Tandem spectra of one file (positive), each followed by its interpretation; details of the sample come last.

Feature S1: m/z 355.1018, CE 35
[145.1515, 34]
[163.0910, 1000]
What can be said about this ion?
Ion formula C16H19O9+; adduct and structure open. A better scan would help confirm this. Much of the strong signal is not assigned to this ion. Observed at 1114 s.

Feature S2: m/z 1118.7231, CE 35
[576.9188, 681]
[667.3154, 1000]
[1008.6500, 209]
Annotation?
Tentative composition C60H96N9O11+. Another ion of the same compound would help confirm this. Confidence 0.74. Observed at 1048 s.

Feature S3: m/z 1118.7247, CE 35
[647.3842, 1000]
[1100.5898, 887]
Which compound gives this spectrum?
Tentative composition C60H96N9O11+. Another ion of the same compound would help confirm this. Confidence 0.73. Observed at 1095 s.

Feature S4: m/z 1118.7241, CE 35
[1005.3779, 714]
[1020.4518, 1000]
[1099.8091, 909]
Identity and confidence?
Tentative composition C60H96N9O11+. Another ion of the same compound would help confirm this. Much of the strong signal is not assigned to this ion. Observed at 1061 s.

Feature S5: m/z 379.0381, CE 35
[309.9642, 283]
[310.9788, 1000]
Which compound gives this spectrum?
Reads as inorganic or metal-containing ion. A better scan would help confirm this. Confidence 0.78. Observed at 1201 s.

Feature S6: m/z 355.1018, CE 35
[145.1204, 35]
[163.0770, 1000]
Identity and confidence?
[M+H]+ of C16H18O9; probably Chlorogenic Acid, O=C(C=Cc1ccc(O)c(O)c1)OC1CC(O)(C(=O)O)CC(O)C1O or a near isomer. A better scan would help confirm this. Confidence 0.81. Observed at 1105 s.
Ranked candidates for C16H18O9 [M+H]+: Chlorogenic Acid, O=C(C=Cc1ccc(O)c(O)c1)OC1CC(O)(C(=O)O)CC(O)C1O: 43%; Cryptochlorogenic acid, O=C(C=Cc1ccc(O)c(O)c1)OC1C(O)CC(O)(C(=O)O)CC1O: 10%; 1-Caffeoylquinic acid, O=C(C=Cc1ccc(O)c(O)c1)OC1(C(=O)O)CC(O)C(O)C(O)C1: 8%; O=C(C=Cc1ccc(O)c(O)c1)OC1CC(O)C(C(=O)O)C(O)C1O: 3%; O=C(C=Cc1ccc(O)c(O)c1)OC(=O)C1(O)CC(O)C(O)C(O)C1: 3%; something else: 33%
Annotated peaks: 163.0770 = C10H11O2+

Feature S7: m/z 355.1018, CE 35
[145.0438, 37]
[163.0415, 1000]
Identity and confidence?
Ion formula C16H19O9+; adduct and structure open. A better scan would help confirm this. Much of the strong signal is not assigned to this ion. Observed at 1110 s.

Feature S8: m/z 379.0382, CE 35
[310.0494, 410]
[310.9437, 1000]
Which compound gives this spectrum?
Reads as inorganic or metal-containing ion. A better scan would help confirm this. Confidence 0.78. Observed at 1203 s.

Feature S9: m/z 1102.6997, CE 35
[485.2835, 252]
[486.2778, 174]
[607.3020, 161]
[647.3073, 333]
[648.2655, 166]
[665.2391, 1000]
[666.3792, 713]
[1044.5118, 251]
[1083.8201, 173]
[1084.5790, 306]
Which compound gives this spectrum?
[M+H]+ of C60H92N8O11; a weak lead is Aureobasidin A, CCC(C)C1NC(=O)C2CCCN2C(=O)C(Cc2ccccc2)N(C)C(=O)C(Cc2ccccc2)NC(=O)C(C(C)C)N(C)C(=O)C(C(C)CC)OC(=O)C(C(C)(C)O)N(C)C(=O)C(CC(C)C)NC(=O)C(C(C)C)N(C)C1=O or something close to it. What was isolated is the M+1 isotope of that ion. Confidence 0.53. Observed at 1179 s.

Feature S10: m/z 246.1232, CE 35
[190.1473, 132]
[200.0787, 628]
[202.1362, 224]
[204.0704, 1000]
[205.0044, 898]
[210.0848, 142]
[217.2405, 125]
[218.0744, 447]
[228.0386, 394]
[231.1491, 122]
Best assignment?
Tentative composition C13H16N3O2+. A better scan would help confirm this. Much of the strong signal is not assigned to this ion. Observed at 1027 s.

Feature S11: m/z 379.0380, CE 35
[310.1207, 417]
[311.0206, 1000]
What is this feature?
Reads as inorganic or metal-containing ion. A better scan would help confirm this. Confidence 0.78. Observed at 1195 s.

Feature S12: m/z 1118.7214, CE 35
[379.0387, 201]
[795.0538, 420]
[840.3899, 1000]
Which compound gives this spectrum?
Tentative composition C60H96N9O11+. Another ion of the same compound would help confirm this. Much of the strong signal is not assigned to this ion. Observed at 1005 s.

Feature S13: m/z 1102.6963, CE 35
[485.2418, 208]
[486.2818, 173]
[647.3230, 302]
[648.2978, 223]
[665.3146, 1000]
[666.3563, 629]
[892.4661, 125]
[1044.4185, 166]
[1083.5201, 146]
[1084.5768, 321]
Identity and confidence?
[M+H]+ of C60H92N8O11; a weak lead is Aureobasidin A, CCC(C)C1NC(=O)C2CCCN2C(=O)C(Cc2ccccc2)N(C)C(=O)C(Cc2ccccc2)NC(=O)C(C(C)C)N(C)C(=O)C(C(C)CC)OC(=O)C(C(C)(C)O)N(C)C(=O)C(CC(C)C)NC(=O)C(C(C)C)N(C)C1=O or something close to it. What was isolated is the M+1 isotope of that ion. Confidence 0.52. Observed at 1009 s.

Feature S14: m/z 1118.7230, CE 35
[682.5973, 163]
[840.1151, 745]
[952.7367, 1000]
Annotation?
Tentative composition C60H96N9O11+. Another ion of the same compound would help confirm this. Confidence 0.73. Observed at 1169 s.

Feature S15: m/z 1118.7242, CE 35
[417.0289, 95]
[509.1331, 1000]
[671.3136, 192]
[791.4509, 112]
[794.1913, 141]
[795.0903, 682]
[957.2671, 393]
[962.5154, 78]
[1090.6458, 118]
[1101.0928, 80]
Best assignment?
Tentative composition C60H96N9O11+. Another ion of the same compound would help confirm this. Much of the strong signal is not assigned to this ion. Observed at 1010 s.

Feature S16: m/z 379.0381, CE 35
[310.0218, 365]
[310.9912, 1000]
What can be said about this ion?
Reads as inorganic or metal-containing ion. A better scan would help confirm this. Confidence 0.78. Observed at 1199 s.

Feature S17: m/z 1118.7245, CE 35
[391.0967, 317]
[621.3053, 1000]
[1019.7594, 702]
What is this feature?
Tentative composition C60H96N9O11+. Another ion of the same compound would help confirm this. Confidence 0.71. Observed at 1105 s.

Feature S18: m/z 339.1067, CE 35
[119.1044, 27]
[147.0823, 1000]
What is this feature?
Reads as siloxane background ion. A better scan would help confirm this. Confidence 0.93. Observed at 1100 s.

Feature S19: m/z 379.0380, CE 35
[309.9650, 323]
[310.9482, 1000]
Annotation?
Reads as inorganic or metal-containing ion. A better scan would help confirm this. Confidence 0.78. Observed at 1197 s.

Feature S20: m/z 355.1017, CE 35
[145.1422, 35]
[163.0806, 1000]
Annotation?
Ion formula C16H19O9+; adduct and structure open. A better scan would help confirm this. Observed at 1109 s.

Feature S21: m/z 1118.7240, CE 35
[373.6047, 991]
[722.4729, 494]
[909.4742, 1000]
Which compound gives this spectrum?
Tentative composition C60H96N9O11+. Another ion of the same compound would help confirm this. Much of the strong signal is not assigned to this ion. Observed at 1057 s.

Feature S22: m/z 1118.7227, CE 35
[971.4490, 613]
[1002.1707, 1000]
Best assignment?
Tentative composition C60H96N9O11+. Another ion of the same compound would help confirm this. Much of the strong signal is not assigned to this ion. Observed at 1051 s.

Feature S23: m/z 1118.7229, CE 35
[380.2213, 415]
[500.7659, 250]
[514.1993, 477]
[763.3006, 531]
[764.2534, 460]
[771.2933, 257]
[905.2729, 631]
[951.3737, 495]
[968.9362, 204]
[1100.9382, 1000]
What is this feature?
Tentative composition C60H96N9O11+. Another ion of the same compound would help confirm this. Much of the strong signal is not assigned to this ion. Observed at 1109 s.

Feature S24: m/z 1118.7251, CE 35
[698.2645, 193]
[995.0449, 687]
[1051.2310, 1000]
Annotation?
Tentative composition C60H96N9O11+. Another ion of the same compound would help confirm this. Much of the strong signal is not assigned to this ion. Observed at 1168 s.

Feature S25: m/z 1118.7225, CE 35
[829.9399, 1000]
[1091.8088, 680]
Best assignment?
Tentative composition C60H96N9O11+. Another ion of the same compound would help confirm this. Much of the strong signal is not assigned to this ion. Observed at 1081 s.

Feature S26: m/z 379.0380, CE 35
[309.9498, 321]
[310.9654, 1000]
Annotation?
Reads as inorganic or metal-containing ion. A better scan would help confirm this. Confidence 0.78. Observed at 1205 s.

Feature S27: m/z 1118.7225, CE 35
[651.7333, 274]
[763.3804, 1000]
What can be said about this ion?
Tentative composition C60H96N9O11+. Another ion of the same compound would help confirm this. Confidence 0.82. Observed at 1072 s.

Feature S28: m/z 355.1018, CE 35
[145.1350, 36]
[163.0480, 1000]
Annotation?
Ion formula C16H19O9+; adduct and structure open. A better scan would help confirm this. Much of the strong signal is not assigned to this ion. Observed at 1103 s.

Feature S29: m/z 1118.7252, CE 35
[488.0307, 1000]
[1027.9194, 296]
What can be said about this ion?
Tentative composition C60H96N9O11+. Another ion of the same compound would help confirm this. Confidence 0.74. Observed at 1093 s.

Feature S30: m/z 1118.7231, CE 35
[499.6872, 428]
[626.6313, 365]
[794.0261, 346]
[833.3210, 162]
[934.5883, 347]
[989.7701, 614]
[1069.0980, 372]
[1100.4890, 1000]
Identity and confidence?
Tentative composition C60H96N9O11+. Another ion of the same compound would help confirm this. Much of the strong signal is not assigned to this ion. Observed at 1064 s.

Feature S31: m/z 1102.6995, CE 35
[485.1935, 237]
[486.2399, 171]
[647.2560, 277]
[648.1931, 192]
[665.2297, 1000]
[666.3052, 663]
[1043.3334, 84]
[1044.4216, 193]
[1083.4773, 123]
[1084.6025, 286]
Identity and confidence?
[M+H]+ of C60H92N8O11; a weak lead is Aureobasidin A, CCC(C)C1NC(=O)C2CCCN2C(=O)C(Cc2ccccc2)N(C)C(=O)C(Cc2ccccc2)NC(=O)C(C(C)C)N(C)C(=O)C(C(C)CC)OC(=O)C(C(C)(C)O)N(C)C(=O)C(CC(C)C)NC(=O)C(C(C)C)N(C)C1=O or something close to it. What was isolated is the M+1 isotope of that ion. Confidence 0.52. Observed at 1082 s.

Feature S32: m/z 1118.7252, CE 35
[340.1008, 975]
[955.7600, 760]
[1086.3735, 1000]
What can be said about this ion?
Tentative composition C60H96N9O11+. Another ion of the same compound would help confirm this. Much of the strong signal is not assigned to this ion. Observed at 1130 s.

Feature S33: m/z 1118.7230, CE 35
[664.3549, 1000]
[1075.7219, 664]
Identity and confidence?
Tentative composition C60H96N9O11+. Another ion of the same compound would help confirm this. Confidence 0.51. Observed at 1085 s.
Annotated peaks: 1075.7219 = C59H95N8O10+ (loss of HNCO)

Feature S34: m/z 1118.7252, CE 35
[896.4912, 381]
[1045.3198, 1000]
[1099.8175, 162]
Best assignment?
Tentative composition C60H96N9O11+. Another ion of the same compound would help confirm this. Much of the strong signal is not assigned to this ion. Observed at 1125 s.

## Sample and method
Source given for the study: Brassica oleracea var. capitata
Acquired on: LTQ-FT (Thermo Fisher Scientific)
Run details: organism: Brassica oleracea var. capitata; cultivar: K7-705; tissue: leaf
Project: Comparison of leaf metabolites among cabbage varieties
